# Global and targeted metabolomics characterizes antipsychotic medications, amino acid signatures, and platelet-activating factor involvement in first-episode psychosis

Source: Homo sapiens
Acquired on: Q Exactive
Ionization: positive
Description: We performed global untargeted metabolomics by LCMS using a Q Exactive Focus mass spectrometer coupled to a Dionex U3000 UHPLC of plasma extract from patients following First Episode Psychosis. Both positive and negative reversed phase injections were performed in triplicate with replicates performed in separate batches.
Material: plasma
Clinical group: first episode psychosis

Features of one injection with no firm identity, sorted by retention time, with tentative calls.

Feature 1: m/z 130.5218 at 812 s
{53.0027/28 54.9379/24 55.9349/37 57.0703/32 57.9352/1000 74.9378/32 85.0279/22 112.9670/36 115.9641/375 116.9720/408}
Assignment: Likely inorganic or metal-containing ion. (p = 0.80)

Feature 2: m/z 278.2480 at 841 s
{56.9651/984 57.0703/252[C4H9+] 67.0544/1000[C5H7+] 81.0700/973[C6H9+] 95.0857/753[C7H11+] 109.1014/295[C8H13+] 149.0228/210 231.9955/462 250.0056/568 278.2483/289[precursor]}
Assignment: Tentative composition C18H32NO+. The call may need more than this one scan. (p = 0.65)

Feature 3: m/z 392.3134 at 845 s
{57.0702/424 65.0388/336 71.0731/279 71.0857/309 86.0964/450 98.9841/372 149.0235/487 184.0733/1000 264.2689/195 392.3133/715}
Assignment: Fragments with one fitting formula: 86.0964 C5H12N+, 71.0857 C5H11+, 65.0388 C5H5+, 57.0702 C4H9+.

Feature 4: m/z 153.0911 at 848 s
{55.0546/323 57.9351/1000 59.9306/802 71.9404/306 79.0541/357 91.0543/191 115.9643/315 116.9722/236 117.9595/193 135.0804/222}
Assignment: The ion is C9H13O2+. Much of the strong signal is not assigned to this ion.

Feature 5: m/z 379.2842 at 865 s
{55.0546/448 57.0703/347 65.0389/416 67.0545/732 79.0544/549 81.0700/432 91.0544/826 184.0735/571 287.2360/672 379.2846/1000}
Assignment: Fragments with one fitting formula: 91.0544 C7H7+, 81.0700 C6H9+, 79.0544 C6H7+, 67.0545 C5H7+, 65.0389 C5H5+, 57.0703 C4H9+, 55.0546 C4H7+. Commonly read as 91.0544 (benzyl or tropylium), though other structures fit.

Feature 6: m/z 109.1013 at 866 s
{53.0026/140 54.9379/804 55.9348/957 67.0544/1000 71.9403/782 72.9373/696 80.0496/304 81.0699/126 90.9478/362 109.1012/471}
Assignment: The ion is C8H13+. Possibly formed in the source. Much of the strong signal is not assigned to this ion.

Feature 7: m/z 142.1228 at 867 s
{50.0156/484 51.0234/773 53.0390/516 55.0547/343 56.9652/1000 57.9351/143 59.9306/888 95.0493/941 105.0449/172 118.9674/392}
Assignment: The ion is C8H16NO+. Much of the strong signal is not assigned to this ion.
